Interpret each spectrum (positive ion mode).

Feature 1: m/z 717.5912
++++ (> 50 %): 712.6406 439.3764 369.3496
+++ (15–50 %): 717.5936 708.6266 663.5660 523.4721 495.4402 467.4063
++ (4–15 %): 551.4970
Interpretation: Ion formula probably C43H82NaO6+. Likely class: Glycerolipids. Confidence 0.68. Eluted at 9.5 min.
Peak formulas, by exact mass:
m/z 551.4970 C33H68NaO4+ loss of C10H14O2
m/z 717.5936 C43H82NaO6+ precursor

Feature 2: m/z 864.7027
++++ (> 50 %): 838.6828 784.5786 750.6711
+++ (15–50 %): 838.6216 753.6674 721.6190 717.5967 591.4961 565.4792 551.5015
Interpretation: Ion formula probably C55H94NO6+. Eluted at 9.6 min.

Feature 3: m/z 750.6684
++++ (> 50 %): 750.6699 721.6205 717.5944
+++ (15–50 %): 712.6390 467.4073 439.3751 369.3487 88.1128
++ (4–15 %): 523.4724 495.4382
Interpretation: Fragments with one fitting formula: 88.1128 C5H14N+. No confident formula. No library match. Eluted at 9.5 min.

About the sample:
Source: Homo sapiens
Material: plasma
Title: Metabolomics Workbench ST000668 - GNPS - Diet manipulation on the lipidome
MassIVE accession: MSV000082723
